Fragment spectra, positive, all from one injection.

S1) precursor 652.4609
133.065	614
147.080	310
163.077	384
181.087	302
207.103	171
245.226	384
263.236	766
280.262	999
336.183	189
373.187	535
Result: Candidate ion formulas, none certain: C40H62NO6+, score 0.09. RT 504 s.

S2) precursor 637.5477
81.071	425	C6H9+
121.101	322	C9H13+
135.118	999	C10H15+
145.100	313
163.113	503	C11H15O+
183.140	405	C11H19O2+
200.172	405
216.160	773	C11H22NO3+
302.244	945
381.403	317
Result: Best ion formula, uncertain: C38H73N2O5+. A better scan would help confirm this. Estimated probability 0.65. RT 504 s.

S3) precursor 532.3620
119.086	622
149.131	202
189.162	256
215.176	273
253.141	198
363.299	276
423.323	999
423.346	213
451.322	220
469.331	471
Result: Small ions: 119.086 C9H11+. RT 501 s.

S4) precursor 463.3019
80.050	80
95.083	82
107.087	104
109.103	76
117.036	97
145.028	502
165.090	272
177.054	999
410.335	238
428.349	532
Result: Small ions: 80.050 C5H6N+. RT 514 s.

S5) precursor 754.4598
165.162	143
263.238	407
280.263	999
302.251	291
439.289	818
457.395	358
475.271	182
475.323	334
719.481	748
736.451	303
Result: Losses from the precursor: H2O to 736.451. RT 506 s.

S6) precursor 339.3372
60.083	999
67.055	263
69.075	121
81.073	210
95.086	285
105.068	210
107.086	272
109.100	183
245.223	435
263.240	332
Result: Best ion formula, uncertain: C21H43N2O+. Much of the strong signal is not assigned to this ion. RT 500 s.

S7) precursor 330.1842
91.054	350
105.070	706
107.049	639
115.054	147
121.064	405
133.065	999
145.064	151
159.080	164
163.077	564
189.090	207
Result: Small ions: 115.054 C9H7+, 105.070 C8H9+, 91.054 C7H7+. Often a marker: 91.054 (benzyl or tropylium); isomers are possible. Candidate ion formulas, none certain: C15H28N3O3S+, score 0.12. RT 514 s.

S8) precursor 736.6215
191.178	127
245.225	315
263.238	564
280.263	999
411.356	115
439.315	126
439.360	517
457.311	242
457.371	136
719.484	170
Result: Unassigned. RT 505 s.

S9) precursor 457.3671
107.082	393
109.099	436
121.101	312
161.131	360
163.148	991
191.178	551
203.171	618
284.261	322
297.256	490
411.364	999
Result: Ion formula C30H49O3+; adduct and structure open. A better scan would help confirm this. RT 505 s.

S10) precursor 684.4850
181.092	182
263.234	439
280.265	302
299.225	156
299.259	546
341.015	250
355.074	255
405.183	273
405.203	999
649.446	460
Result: Losses from the precursor: H2O + NH3 to 649.446. RT 506 s.

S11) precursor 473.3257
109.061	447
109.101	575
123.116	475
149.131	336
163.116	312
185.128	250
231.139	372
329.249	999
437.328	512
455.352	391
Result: Best ion formula, uncertain: C24H50KO6+. Another ion of the same compound would help confirm this. RT 517 s.

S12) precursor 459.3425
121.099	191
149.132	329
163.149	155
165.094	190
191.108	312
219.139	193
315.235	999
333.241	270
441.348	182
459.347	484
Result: Small ions: 163.149 C12H19+, 149.132 C11H17+. RT 507 s.

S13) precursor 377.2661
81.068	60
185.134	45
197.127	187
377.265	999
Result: Best ion formula, uncertain: C21H38NaO4+. Another ion of the same compound would help confirm this. RT 511 s.

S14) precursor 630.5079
107.047	45	C5H8NaO+
147.115	32
181.085	41
302.246	592
305.230	76	C16H33O5+
351.251	999
391.322	34
595.439	32
595.466	32
612.373	32
Result: Best ion formula, uncertain: C37H69NNaO5+. Another ion of the same compound would help confirm this. Estimated probability 0.81. RT 501 s.

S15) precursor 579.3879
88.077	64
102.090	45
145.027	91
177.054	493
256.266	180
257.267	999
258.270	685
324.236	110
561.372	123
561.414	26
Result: Best ion formula, uncertain: C33H55O8+. A better scan would help confirm this. Much of the strong signal is not assigned to this ion. RT 524 s.

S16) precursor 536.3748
86.097	72	C5H12N+
184.073	999	C5H15NO4P+
247.239	78
265.251	119	C18H33O+
281.050	306
339.290	212	C21H39O3+
357.301	118	C21H41O4+
415.036	72
518.365	81	C27H53NO6P+ (loss of H2O)
536.370	460	precursor
Result: Best ion formula, uncertain: C27H55NO7P+. Estimated probability 0.69. RT 513 s.

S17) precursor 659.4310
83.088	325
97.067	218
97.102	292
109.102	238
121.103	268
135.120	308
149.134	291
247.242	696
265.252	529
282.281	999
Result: Small ions: 109.102 C8H13+, 97.102 C7H13+. RT 525 s.

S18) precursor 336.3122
70.041	13
99.092	19	C5H11N2+
112.062	23
126.105	13
155.154	51	C9H19N2+
168.125	42	C7H14N5+
180.150	21	C10H18N3+
224.186	114	C11H22N5+
280.250	190	C15H30N5+ (loss of C4H8)
336.310	999	precursor
Result: [M+H]+ of C19H37N5; best candidate, uncertain: 2-N,2-N,4-N,4-N-tetrabutyl-1,3,5-triazine-2,4-diamine, CCCCN(CCCC)c1ncnc(N(CCCC)CCCC)n1. Estimated probability 0.59. RT 499 s.
Chance of each structure for C19H37N5 [M+H]+: 0.59 2-N,2-N,4-N,4-N-tetrabutyl-1,3,5-triazine-2,4-diamine, CCCCN(CCCC)c1ncnc(N(CCCC)CCCC)n1 | 0.03 CC(C)CN(CC(C)C)c1ncnc(N(CC(C)C)CC(C)C)n1 (in silico) | 0.38 not listed

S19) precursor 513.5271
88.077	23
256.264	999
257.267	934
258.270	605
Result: Best ion formula, uncertain: C32H67N2O2+. What was isolated is the M+2 isotope of that ion. RT 524 s.

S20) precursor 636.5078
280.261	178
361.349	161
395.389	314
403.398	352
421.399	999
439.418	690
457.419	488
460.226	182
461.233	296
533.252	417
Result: Ion formula C34H70NO9+; adduct and structure open. A better scan would help confirm this. RT 508 s.

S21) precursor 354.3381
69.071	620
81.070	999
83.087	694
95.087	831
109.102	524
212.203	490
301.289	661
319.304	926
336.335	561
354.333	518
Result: Small ions: 109.102 C8H13+, 95.087 C7H11+, 81.070 C6H9+. RT 521 s.

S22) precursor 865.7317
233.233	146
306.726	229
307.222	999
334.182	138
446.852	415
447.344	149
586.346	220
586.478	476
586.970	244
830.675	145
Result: No annotation. RT 508 s.

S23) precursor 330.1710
91.055	274	C7H7+
93.068	151
105.070	783	C8H9+
107.049	553	C7H7O+
121.064	226	C8H9O+
133.065	999	C9H9O+
145.067	134
147.079	209
163.075	587	C10H11O2+
189.090	158	C12H13O2+
Result: [M+NH4]+ of C19H20O4; a weak lead is c1cc(OCC2CO2)ccc1Cc1ccc(OCC2CO2)cc1 or something close to it. Estimated probability 0.55. RT 521 s.
Chance of each structure for C19H20O4 [M+NH4]+: 0.30 c1cc(OCC2CO2)ccc1Cc1ccc(OCC2CO2)cc1 | 0.12 c1ccc(OCC2CO2)c(Cc2ccccc2OCC2CO2)c1 | 0.07 c1ccc(OCC2CO2)c(Cc2ccc(OCC3CO3)cc2)c1 | 0.51 not listed

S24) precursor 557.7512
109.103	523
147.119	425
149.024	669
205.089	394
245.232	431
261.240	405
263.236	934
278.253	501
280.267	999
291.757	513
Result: Unknown. RT 499 s.

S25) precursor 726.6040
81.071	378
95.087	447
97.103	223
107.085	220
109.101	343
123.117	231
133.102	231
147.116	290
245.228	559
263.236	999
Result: Small ions: 133.102 C10H13+, 123.117 C9H15+, 107.085 C8H11+, 95.087 C7H11+, 81.071 C6H9+. Candidate ion formulas, none certain: C46H80NO5+, score 0.46. RT 506 s.

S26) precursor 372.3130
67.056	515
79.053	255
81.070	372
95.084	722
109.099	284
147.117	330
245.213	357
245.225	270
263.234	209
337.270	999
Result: Ion formula C21H42NO4+; adduct and structure open. A better scan would help confirm this. RT 511 s.

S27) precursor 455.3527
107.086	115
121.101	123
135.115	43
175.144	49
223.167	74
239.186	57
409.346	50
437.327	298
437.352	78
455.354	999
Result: Ion formula C30H47O3+; adduct and structure open. RT 514 s.

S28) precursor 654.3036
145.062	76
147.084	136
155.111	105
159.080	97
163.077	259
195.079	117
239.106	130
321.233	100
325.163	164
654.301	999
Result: Unassigned. RT 517 s.

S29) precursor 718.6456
384.328	553	C26H42NO+
401.355	397	C26H45N2O+
402.351	89	C25H44N3O+
664.565	140
664.612	141
665.569	260
665.604	999	C44H77N2O2+ (loss of 2 H2O + NH3)
682.588	127
683.627	194
701.623	340	C44H81N2O4+ (loss of NH3)
Result: Best ion formula, uncertain: C44H84N3O4+. Estimated probability 0.83. RT 519 s.
Chance of each structure for C44H80N2O4 [M+NH4]+: 0.30 CCCCCCC(O)CCCCCCCCCCC(=O)NCc1cccc(CNC(=O)CCCCCCCCCCC(O)CCCCCC)c1 | 0.08 CCCCCCC(O)CCCCCCCCCCC(=O)NCc1ccc(CNC(=O)CCCCCCCCCCC(O)CCCCCC)cc1 | 0.62 not listed

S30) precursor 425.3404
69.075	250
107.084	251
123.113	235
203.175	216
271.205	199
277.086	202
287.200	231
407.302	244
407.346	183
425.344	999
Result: Best ion formula, uncertain: C29H45O2+. RT 515 s.

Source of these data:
Instrument: TripleTOF 5600
Study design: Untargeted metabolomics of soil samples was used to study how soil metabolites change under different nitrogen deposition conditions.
This injection: run type: pooled QC; method: positive mode, TripleTOF 5600
Data set: Nitrogen deposition soil samples
